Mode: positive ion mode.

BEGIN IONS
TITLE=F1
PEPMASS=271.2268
55.055 8 C4H7+
57.034 25 C3H5O+
57.071 100 C4H9+
67.055 14 C5H7+
69.071 13 C5H9+
71.086 81 C5H11+
81.071 24 C6H9+
83.086 14 C6H11+
85.102 38 C6H13+
89.060 17
95.086 51 C7H11+
97.102 14 C7H13+
103.076 11 C5H11O2+
109.102 24 C8H13+
123.117 16
158.154 6
208.988 4
215.201 17
223.193 14
234.157 4
258.780 4
271.227 43 precursor
END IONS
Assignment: Tentatively the lipid MG 13:0 (C16H32O4, [M+H-H2O]+).

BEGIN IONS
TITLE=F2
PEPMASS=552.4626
57.071 100 C4H9+
67.055 30 C5H7+
69.071 64 C5H9+
71.086 36 C5H11+
79.055 16 C6H7+
81.071 87 C6H9+
83.086 32 C6H11+
83.865 15
85.102 32 C6H13+
95.086 67 C7H11+
106.055 15
109.102 34 C8H13+
135.117 25
136.871 17
192.976 19
209.190 18
223.207 34 C15H27O+
223.219 32
260.985 17
283.227 19 C17H31O3+
285.243 39
352.079 18
END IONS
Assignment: Best ion formula, uncertain: C33H62NO5+.

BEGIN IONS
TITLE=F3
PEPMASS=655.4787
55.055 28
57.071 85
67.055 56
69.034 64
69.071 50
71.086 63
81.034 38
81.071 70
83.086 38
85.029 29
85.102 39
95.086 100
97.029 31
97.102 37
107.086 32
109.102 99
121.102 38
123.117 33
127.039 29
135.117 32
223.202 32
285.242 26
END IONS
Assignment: Candidate ion formulas, none certain: C37H67O9+ (85% of fragment height). Top candidate: [M+H]+ of C37H66O9. If C37H67O9+: fragment formulas: 127.039 C6H7O3+, 109.102 C8H13+, 107.086 C8H11+, 97.102 C7H13+, 97.029 C5H5O2+, 95.086 C7H11+, 85.102 C6H13+, 85.029 C4H5O2+, 83.086 C6H11+, 81.071 C6H9+, 81.034 C5H5O+, 71.086 C5H11+, 69.071 C5H9+, 69.034 C4H5O+, 67.055 C5H7+, 57.071 C4H9+, 55.055 C4H7+. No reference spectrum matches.

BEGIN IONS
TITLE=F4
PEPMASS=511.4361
55.055 27 C4H7+
57.071 97 C4H9+
67.055 42 C5H7+
69.071 73 C5H9+
71.086 71 C5H11+
81.071 63 C6H9+
83.086 73 C6H11+
85.102 40 C6H13+
93.071 23 C7H9+
95.086 100 C7H11+
97.102 39 C7H13+
107.086 16 C8H11+
109.102 66 C8H13+
111.117 21 C8H15+
121.101 57
123.117 35
135.117 34
191.180 22 C14H23+
209.190 15
229.217 16 C14H29O2+
283.227 32
285.243 49
END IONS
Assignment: Best ion formula, uncertain: C31H59O5+.

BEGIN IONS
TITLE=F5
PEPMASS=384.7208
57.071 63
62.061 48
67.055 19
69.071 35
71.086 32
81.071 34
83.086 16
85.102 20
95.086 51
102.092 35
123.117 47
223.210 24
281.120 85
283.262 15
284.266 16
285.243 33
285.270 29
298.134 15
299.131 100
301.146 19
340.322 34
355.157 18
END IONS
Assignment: By mass alone: 102.092 C5H12NO+, 95.086 C7H11+, 85.102 C6H13+, 83.086 C6H11+, 81.071 C6H9+, 71.086 C5H11+, 69.071 C5H9+, 67.055 C5H7+, 62.061 C2H8NO+. No confident formula. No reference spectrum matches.

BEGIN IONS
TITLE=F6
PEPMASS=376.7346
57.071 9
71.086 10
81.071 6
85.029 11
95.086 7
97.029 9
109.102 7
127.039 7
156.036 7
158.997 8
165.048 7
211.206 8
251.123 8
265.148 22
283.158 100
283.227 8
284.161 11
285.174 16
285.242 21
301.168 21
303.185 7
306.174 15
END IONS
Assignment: By mass alone: 127.039 C6H7O3+, 109.102 C8H13+, 97.029 C5H5O2+, 95.086 C7H11+, 85.029 C4H5O2+, 81.071 C6H9+, 71.086 C5H11+. No confident formula. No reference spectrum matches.

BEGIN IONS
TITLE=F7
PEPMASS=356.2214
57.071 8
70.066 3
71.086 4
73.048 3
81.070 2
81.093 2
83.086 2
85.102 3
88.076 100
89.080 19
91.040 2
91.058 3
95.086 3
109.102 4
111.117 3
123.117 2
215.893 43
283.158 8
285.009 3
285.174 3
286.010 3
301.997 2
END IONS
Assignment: By mass alone: 88.076 C4H10NO+, 57.071 C4H9+. No confident formula. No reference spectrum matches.

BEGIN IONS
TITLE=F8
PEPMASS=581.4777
57.071 47 C4H9+
67.055 46 C5H7+
69.071 21 C5H9+
71.086 39 C5H11+
81.071 76 C6H9+
83.086 20 C6H11+
85.102 31 C6H13+
93.070 10 C7H9+
95.086 100 C7H11+
97.102 9 C7H13+
109.102 69 C8H13+
111.117 10 C8H15+
113.097 9 C7H13O+
121.102 19
123.117 27
125.096 25 C8H13O+
133.101 10 C10H13+
135.117 18
149.133 10 C11H17+
223.069 20
279.232 24
285.242 92
END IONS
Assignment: Best ion formula, uncertain: C35H65O6+. This ion alone may not settle the call.

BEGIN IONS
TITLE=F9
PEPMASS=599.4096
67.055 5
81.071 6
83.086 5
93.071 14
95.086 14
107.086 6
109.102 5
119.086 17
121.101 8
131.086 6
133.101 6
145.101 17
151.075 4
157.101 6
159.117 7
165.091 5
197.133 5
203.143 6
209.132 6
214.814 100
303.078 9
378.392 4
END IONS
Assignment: By mass alone: 131.086 C10H11+, 119.086 C9H11+, 107.086 C8H11+, 95.086 C7H11+, 93.071 C7H9+, 83.086 C6H11+, 81.071 C6H9+, 67.055 C5H7+. No confident formula. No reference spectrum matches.

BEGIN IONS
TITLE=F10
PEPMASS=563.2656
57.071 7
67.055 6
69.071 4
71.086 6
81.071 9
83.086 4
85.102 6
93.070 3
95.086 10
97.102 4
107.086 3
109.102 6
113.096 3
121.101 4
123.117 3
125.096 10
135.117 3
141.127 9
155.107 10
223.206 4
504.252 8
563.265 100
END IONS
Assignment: By mass alone: 125.096 C8H13O+, 113.096 C7H13O+, 109.102 C8H13+, 107.086 C8H11+, 97.102 C7H13+, 95.086 C7H11+, 93.070 C7H9+, 85.102 C6H13+, 83.086 C6H11+, 81.071 C6H9+, 71.086 C5H11+, 69.071 C5H9+, 67.055 C5H7+, 57.071 C4H9+. No confident formula. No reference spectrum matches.

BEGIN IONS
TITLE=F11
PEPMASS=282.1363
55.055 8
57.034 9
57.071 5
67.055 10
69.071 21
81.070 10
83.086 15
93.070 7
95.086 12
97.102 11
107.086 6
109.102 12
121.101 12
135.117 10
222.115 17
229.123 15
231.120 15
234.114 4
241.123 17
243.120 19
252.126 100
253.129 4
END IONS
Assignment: By mass alone: 109.102 C8H13+, 107.086 C8H11+, 97.102 C7H13+, 95.086 C7H11+, 93.070 C7H9+, 83.086 C6H11+, 81.070 C6H9+, 69.071 C5H9+, 67.055 C5H7+, 57.071 C4H9+, 57.034 C3H5O+, 55.055 C4H7+. No confident formula. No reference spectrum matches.

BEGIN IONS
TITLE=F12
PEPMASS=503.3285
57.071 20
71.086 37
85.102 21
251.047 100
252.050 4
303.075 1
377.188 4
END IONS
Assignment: Likely formula C30H47O4P ([M+H]+, ion C30H48O4P+).

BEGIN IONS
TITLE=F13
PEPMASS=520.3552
57.071 39 C4H9+
57.969 8
67.055 11 C5H7+
69.071 15 C5H9+
71.086 37 C5H11+
74.949 8
81.071 17 C6H9+
83.086 8 C6H11+
85.102 36 C6H13+
95.086 14 C7H11+
109.102 12 C8H13+
223.004 9
223.019 18
251.047 100
376.383 9
377.186 31
394.099 7
408.465 9
END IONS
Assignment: Best ion formula, uncertain: C30H51NO4P+.

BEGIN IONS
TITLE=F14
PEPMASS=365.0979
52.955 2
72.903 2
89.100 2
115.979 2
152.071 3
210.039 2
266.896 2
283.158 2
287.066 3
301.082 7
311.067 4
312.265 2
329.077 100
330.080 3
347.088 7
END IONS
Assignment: Best ion formula, uncertain: C16H17N2O8+.

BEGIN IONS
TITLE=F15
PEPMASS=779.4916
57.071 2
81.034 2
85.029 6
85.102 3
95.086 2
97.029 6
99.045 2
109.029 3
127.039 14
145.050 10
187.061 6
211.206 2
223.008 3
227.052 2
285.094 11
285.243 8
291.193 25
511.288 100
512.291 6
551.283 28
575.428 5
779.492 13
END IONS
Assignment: By mass alone: 97.029 C5H5O2+, 85.029 C4H5O2+. No confident formula. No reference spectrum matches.

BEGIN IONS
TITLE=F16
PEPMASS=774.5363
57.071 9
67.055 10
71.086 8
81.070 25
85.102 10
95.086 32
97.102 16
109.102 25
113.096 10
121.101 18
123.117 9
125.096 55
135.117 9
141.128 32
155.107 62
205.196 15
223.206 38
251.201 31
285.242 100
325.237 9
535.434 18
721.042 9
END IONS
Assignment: By mass alone: 113.096 C7H13O+, 109.102 C8H13+, 97.102 C7H13+, 95.086 C7H11+, 85.102 C6H13+, 81.070 C6H9+, 71.086 C5H11+, 67.055 C5H7+, 57.071 C4H9+. No confident formula. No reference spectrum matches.

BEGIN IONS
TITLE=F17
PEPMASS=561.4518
55.055 20 C4H7+
67.055 51 C5H7+
69.071 58 C5H9+
79.055 19 C6H7+
81.071 86 C6H9+
83.086 43 C6H11+
93.070 32 C7H9+
95.086 100 C7H11+
97.102 30 C7H13+
107.086 35 C8H11+
109.102 67 C8H13+
119.086 21 C9H11+
121.102 55
123.117 37
133.101 20 C10H13+
135.117 48
137.133 20 C10H17+
147.117 21 C11H15+
149.133 29 C11H17+
161.133 17 C12H17+
173.133 17 C13H17+
469.405 21
END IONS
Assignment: Best ion formula, uncertain: C35H61O5+.

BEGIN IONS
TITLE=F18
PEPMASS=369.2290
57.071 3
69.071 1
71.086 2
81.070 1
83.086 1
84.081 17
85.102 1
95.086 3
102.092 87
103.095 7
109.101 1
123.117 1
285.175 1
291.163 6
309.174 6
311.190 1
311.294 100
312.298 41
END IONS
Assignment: By mass alone: 102.092 C5H12NO+, 84.081 C5H10N+. Possible markers: 84.081 (lysine or pipecolate immonium). No confident formula. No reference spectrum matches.

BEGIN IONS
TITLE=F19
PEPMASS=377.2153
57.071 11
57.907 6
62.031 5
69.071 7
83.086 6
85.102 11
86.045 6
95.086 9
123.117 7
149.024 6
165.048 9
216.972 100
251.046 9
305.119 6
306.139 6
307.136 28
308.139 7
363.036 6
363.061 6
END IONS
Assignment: By mass alone: 95.086 C7H11+, 85.102 C6H13+, 83.086 C6H11+, 69.071 C5H9+. No confident formula. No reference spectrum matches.

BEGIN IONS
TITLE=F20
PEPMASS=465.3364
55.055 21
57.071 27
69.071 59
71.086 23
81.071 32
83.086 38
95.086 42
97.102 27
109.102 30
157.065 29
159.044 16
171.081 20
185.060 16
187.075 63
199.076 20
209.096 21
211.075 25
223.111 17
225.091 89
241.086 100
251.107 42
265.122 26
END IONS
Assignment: By mass alone: 109.102 C8H13+, 97.102 C7H13+, 95.086 C7H11+, 83.086 C6H11+, 81.071 C6H9+, 71.086 C5H11+, 69.071 C5H9+, 57.071 C4H9+. No confident formula. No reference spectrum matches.

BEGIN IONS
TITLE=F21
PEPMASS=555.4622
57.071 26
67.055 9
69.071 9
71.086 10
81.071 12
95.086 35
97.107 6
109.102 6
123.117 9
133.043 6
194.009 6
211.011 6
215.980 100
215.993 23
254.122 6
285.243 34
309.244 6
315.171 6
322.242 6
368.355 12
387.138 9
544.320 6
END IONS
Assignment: Composition C33H63O6+; not identified further. Some main peaks are unassigned, so the spectrum may be mixed.

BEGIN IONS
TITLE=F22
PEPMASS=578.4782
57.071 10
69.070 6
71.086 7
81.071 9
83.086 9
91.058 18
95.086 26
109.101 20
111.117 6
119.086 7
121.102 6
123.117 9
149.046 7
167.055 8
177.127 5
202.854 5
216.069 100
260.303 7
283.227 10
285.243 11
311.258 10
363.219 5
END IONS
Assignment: Best ion formula, uncertain: C35H64NO5+. Some main peaks are unassigned, so the spectrum may be mixed.
